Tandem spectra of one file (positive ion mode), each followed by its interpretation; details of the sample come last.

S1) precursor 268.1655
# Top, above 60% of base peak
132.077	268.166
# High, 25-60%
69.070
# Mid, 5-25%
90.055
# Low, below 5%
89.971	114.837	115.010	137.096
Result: Ranked ion formulas (unconfirmed): C13H22N3O3+ 0.87. If right, neutral C13H21N3O3, [M+H]+. If C13H22N3O3+: peaks explained: 137.096 C9H13O+, 132.077 C4H10N3O2+, 90.055 C3H8NO2+, 69.070 C5H9+. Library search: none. RT 2.1 min.

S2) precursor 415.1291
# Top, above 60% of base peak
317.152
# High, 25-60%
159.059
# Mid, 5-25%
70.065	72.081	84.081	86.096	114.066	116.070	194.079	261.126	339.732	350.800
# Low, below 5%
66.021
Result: Tentatively CCC(=O)SCCNC(=O)CCNC(=O)C(O)C(C)(C)COP(=O)(O)O (C14H27N2O8PS, [M+H]+). Likely class: Carboxylic acids and derivatives. Estimated probability 0.65. RT 2.4 min.
Peaks: m/z 70.065 C4H8N+; m/z 72.081 C4H10N+; m/z 84.081 C5H10N+; m/z 86.096 C5H12N+; m/z 116.070 C5H10NO2+; m/z 159.059 C6H11N2OS+; m/z 317.152 C14H25N2O4S+ loss of H3PO4
Structure candidates for C14H27N2O8PS [M+H]+, most likely first: CCC(=O)SCCNC(=O)CCNC(=O)C(O)C(C)(C)COP(=O)(O)O (0.65); other (0.35)

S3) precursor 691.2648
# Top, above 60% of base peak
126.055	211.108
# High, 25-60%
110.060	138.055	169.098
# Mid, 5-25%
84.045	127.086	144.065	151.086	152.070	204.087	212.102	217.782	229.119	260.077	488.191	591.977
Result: Low-mass fragments fit 169.098 C8H13N2O2+, 144.065 C6H10NO3+, 138.055 C7H8NO2+, 126.055 C6H8NO2+, 110.060 C6H8NO+, 84.045 C4H6NO+. Ranked ion formulas (unconfirmed): C40H39N2O9+ 0.20. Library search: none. RT 2.4 min.

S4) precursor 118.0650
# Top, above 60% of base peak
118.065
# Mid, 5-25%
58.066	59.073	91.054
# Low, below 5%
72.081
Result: The ion is C8H8N+. RT 2.4 min.

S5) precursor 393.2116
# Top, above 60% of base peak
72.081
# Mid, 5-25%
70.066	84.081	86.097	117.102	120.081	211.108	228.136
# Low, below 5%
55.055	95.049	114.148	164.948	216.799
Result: [M+H]+ of C19H28N4O5; probably Val-Gln-Phe, CC(C)C(N)C(=O)NC(CCC(N)=O)C(=O)NC(Cc1ccccc1)C(=O)O or a near isomer. Estimated probability 0.73. RT 2.5 min.
Peaks: m/z 70.066 C4H8N+; m/z 72.081 C4H10N+; m/z 84.081 C5H10N+; m/z 86.097 C5H12N+; m/z 95.049 C6H7O+; m/z 117.102 C5H13N2O+; m/z 120.081 C8H10N+; m/z 211.108 C10H15N2O3+
Structure candidates for C19H28N4O5 [M+H]+, most likely first: Val-Gln-Phe, CC(C)C(N)C(=O)NC(CCC(N)=O)C(=O)NC(Cc1ccccc1)C(=O)O (0.73); other (0.27)

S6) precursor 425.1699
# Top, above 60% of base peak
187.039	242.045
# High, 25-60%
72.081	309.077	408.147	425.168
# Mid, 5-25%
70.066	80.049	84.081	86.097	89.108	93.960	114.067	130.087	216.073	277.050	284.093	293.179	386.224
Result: C23H25N2O6+; most likely C23H24N2O6 as [M+H]+. No structure assigned. Estimated probability 0.85. RT 2.6 min.
Peaks: m/z 70.066 C4H8N+; m/z 72.081 C4H10N+; m/z 80.049 C5H6N+; m/z 84.081 C5H10N+; m/z 86.097 C5H12N+; m/z 89.108 C4H13N2+; m/z 130.087 C6H12NO2+; m/z 187.039 C11H7O3+; m/z 242.045 C13H8NO4+; m/z 277.050 C17H9O4+; m/z 284.093 C16H14NO4+; m/z 309.077 C18H13O5+; m/z 425.168 C23H25N2O6+ (precursor)

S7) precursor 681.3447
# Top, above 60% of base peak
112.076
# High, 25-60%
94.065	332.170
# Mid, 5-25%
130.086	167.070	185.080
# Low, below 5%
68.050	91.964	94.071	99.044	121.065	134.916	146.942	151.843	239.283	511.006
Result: Low-mass fragments fit 130.086 C6H12NO2+, 112.076 C6H10NO+, 94.065 C6H8N+. Ranked ion formulas (unconfirmed): C30H53N2O15+ 0.13. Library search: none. RT 2.6 min.

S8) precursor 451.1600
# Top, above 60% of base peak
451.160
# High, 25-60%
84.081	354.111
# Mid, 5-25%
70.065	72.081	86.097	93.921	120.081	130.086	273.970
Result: Low-mass fragments fit 130.086 C6H12NO2+, 120.081 C8H10N+, 86.097 C5H12N+, 84.081 C5H10N+, 72.081 C4H10N+, 70.065 C4H8N+. No confident formula. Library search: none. RT 2.8 min.

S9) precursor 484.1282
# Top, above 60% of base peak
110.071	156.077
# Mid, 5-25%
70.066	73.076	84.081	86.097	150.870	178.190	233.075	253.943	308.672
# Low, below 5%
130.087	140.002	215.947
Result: Low-mass fragments fit 156.077 C6H10N3O2+, 110.071 C5H8N3+, 86.097 C5H12N+, 84.081 C5H10N+, 73.076 C3H9N2+, 70.066 C4H8N+. No confident formula. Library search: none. RT 2.8 min.

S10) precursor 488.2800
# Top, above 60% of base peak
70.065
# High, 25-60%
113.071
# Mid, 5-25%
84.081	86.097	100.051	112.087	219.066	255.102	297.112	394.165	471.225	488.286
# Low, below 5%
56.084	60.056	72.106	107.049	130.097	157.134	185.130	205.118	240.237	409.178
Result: Low-mass fragments fit 113.071 C5H9N2O+, 112.087 C5H10N3+, 100.051 C3H6N3O+, 86.097 C5H12N+, 84.081 C5H10N+, 70.065 C4H8N+. No confident formula. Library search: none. RT 2.8 min.

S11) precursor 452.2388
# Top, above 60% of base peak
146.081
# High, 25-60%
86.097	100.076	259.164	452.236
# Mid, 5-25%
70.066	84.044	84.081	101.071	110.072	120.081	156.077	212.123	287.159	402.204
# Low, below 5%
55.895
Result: C22H34N3O7+; most likely C22H33N3O7 as [M+H]+. No structure assigned. Likely class: Carboxylic acids and derivatives. Estimated probability 0.88. RT 3.0 min.
Peaks: m/z 70.066 C4H8N+; m/z 84.044 C4H6NO+; m/z 84.081 C5H10N+; m/z 86.097 C5H12N+; m/z 100.076 C5H10NO+; m/z 101.071 C4H9N2O+; m/z 110.072 C5H8N3+; m/z 120.081 C8H10N+; m/z 146.081 C6H12NO3+; m/z 156.077 C6H10N3O2+; m/z 402.204 C21H28N3O5+ loss of CH6O2; m/z 452.236 C22H34N3O7+ (precursor)

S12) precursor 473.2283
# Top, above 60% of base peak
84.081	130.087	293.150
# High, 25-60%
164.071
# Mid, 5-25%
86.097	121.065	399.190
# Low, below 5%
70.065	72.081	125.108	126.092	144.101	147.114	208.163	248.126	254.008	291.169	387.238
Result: Ranked ion formulas (unconfirmed): C25H33N2O7+ 0.77. If C25H33N2O7+: fragments: 399.190 C22H27N2O5+, 293.150 C15H21N2O4+, 164.071 C9H10NO2+, 130.087 C6H12NO2+, 126.092 C7H12NO+, 121.065 C8H9O+, 86.097 C5H12N+, 84.081 C5H10N+. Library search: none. RT 3.1 min.

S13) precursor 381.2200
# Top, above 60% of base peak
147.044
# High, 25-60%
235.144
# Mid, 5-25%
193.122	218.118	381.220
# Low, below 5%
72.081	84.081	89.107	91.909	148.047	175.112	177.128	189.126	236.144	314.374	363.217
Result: Ranked ion formulas (unconfirmed): C20H33N2O3S+ 0.77. If right, neutral C20H32N2O3S, [M+H]+. If C20H33N2O3S+: fragments: 235.144 C13H19N2O2+, 218.118 C13H16NO2+, 193.122 C12H17O2+, 147.044 C9H7O2+, 72.081 C4H10N+. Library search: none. RT 3.6 min.

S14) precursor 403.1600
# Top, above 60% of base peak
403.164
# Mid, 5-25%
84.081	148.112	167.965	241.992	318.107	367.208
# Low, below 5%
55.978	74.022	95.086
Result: Low-mass fragments fit 148.112 C10H14N+, 95.086 C7H11+, 84.081 C5H10N+. No confident formula. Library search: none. RT 3.7 min.

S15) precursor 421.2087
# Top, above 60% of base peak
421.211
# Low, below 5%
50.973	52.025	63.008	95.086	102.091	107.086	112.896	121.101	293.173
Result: Best ion formula, uncertain: C23H30N2NaO4+. This scan alone may not settle the call. Estimated probability 0.79. RT 3.7 min.
Peaks: m/z 63.008 CH3O3+; m/z 95.086 C7H11+; m/z 102.091 C5H12NO+; m/z 107.086 C8H11+; m/z 121.101 C9H13+; m/z 293.173 C15H26NaO4+; m/z 421.211 C23H30N2NaO4+ (precursor)

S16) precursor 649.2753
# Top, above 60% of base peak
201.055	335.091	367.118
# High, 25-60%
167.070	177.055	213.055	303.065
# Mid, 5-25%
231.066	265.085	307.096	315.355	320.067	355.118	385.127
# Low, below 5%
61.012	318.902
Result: C35H41N2O10+; most likely C35H40N2O10 as [M+H]+. No structure assigned. Estimated probability 0.84. RT 4.1 min.
Peaks: m/z 167.070 C9H11O3+; m/z 177.055 C10H9O3+; m/z 201.055 C12H9O3+; m/z 213.055 C13H9O3+; m/z 231.066 C13H11O4+; m/z 265.085 C17H13O3+; m/z 303.065 C19H11O4+; m/z 307.096 C19H15O4+; m/z 335.091 C20H15O5+; m/z 355.118 C20H19O6+; m/z 367.118 C21H19O6+; m/z 385.127 C21H21O7+
Structure candidates for C35H40N2O10 [M+H]+, most likely first: COc1cc(C=CC(=O)NCCCCNC(=O)C=Cc2cc(OC)c3c(c2)C(CO)C(c2cc(OC)c(O)c(OC)c2)O3)ccc1O (in silico) (0.10); other (0.90)

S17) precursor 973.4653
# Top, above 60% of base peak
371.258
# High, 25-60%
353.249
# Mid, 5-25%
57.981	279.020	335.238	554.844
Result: C48H77O16S2+; most likely C24H38O8S as [2M+H]+. No structure assigned. This ion alone may not settle the call. Estimated probability 0.84. RT 4.2 min.
Peaks: m/z 335.238 C24H31O+; m/z 353.249 C24H33O2+; m/z 371.258 C24H35O3+

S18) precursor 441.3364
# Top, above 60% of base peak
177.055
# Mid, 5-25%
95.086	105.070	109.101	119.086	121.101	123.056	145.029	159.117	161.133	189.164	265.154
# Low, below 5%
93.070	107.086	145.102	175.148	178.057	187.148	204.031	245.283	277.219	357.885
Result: The ion is C29H45O3+. This scan alone may not settle the call. Estimated probability 0.96. RT 4.4 min.
Peaks: m/z 93.070 C7H9+; m/z 95.086 C7H11+; m/z 105.070 C8H9+; m/z 107.086 C8H11+; m/z 109.101 C8H13+; m/z 119.086 C9H11+; m/z 121.101 C9H13+; m/z 145.029 C9H5O2+; m/z 145.102 C11H13+; m/z 159.117 C12H15+; m/z 161.133 C12H17+; m/z 175.148 C13H19+; m/z 177.055 C10H9O3+; m/z 187.148 C14H19+; m/z 189.164 C14H21+

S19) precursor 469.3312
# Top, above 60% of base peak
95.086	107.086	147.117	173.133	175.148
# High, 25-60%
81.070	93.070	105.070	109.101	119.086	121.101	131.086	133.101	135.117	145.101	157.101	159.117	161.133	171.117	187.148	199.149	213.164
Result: Low-mass fragments fit 173.133 C13H17+, 171.117 C13H15+, 161.133 C12H17+, 159.117 C12H15+, 157.101 C12H13+, 147.117 C11H15+, 145.101 C11H13+, 135.117 C10H15+, 133.101 C10H13+, 131.086 C10H11+, 121.101 C9H13+, 119.086 C9H11+, 109.101 C8H13+, 107.086 C8H11+, 105.070 C8H9+, 95.086 C7H11+, 93.070 C7H9+, 81.070 C6H9+. No confident formula. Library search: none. RT 4.5 min.

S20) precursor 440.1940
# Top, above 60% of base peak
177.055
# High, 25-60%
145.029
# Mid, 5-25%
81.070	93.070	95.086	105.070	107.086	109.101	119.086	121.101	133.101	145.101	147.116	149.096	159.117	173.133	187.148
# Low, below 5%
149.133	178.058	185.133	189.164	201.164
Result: Low-mass fragments fit 173.133 C13H17+, 159.117 C12H15+, 149.096 C10H13O+, 145.101 C11H13+, 133.101 C10H13+, 121.101 C9H13+, 119.086 C9H11+, 109.101 C8H13+, 107.086 C8H11+, 105.070 C8H9+, 95.086 C7H11+, 93.070 C7H9+, 81.070 C6H9+. No confident formula. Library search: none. RT 4.5 min.

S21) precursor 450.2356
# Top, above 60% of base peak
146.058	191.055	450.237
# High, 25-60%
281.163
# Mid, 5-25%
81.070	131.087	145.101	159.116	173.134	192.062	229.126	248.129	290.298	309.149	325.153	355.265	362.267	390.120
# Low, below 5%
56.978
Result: Low-mass fragments fit 159.116 C12H15+, 145.101 C11H13+, 81.070 C6H9+. No confident formula. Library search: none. RT 4.6 min.

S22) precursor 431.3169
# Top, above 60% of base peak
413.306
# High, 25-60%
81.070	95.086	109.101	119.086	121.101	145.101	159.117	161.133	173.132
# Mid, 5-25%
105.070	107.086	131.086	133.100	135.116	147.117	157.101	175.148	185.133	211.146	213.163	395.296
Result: [M+H-2H2O]+ of C27H46O6; probably CC(CCCC(CO)C(=O)O)C1CCC2C3C(O)CC4CC(O)CCC4(C)C3CC(O)C12C or a near isomer. Likely class: Steroids and steroid derivatives. Estimated probability 0.87. RT 4.6 min.
Peaks: m/z 81.070 C6H9+; m/z 95.086 C7H11+; m/z 105.070 C8H9+; m/z 107.086 C8H11+; m/z 109.101 C8H13+; m/z 119.086 C9H11+; m/z 121.101 C9H13+; m/z 131.086 C10H11+; m/z 135.116 C10H15+; m/z 145.101 C11H13+; m/z 147.117 C11H15+; m/z 157.101 C12H13+; m/z 159.117 C12H15+; m/z 161.133 C12H17+; m/z 173.132 C13H17+; m/z 175.148 C13H19+; m/z 185.133 C14H17+; m/z 213.163 C16H21+; m/z 395.296 C27H39O2+ loss of 2 H2O; m/z 413.306 C27H41O3+ loss of H2O
Structure candidates for C27H46O6 [M+H-2H2O]+, most likely first: CC(CCCC(CO)C(=O)O)C1CCC2C3C(O)CC4CC(O)CCC4(C)C3CC(O)C12C (0.31); CC(CCC(O)C(C)C(=O)O)C1CCC2C3C(O)CC4CC(O)CCC4(C)C3CC(O)C12C (0.07); CC(CC(O)CC(C)C1CCC2C3C(O)CC4CC(O)CCC4(C)C3CC(O)C12C)C(=O)O (0.04); other (0.58)

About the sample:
Organism or sample type: Mus musculus
Acquired on: Q Exactive
Preparation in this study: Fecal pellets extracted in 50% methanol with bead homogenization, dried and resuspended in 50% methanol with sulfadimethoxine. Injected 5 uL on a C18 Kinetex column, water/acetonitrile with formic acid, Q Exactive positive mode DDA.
Sample metadata: treatment: heat-killed Mycobacterium vaccae immunization (vs vehicle); setting: chronic disruption of rhythms; latitude and longitude as deposited: 40.10 N, 107.25 W; strain: C57BL/6N; material: feces; method: C18 reverse phase, positive mode, Q Exactive; social defeat: SD; time: day 62
Title: ONR Primary - Stool
Tags: GNPS, stool, sleep, metabolomics
Repository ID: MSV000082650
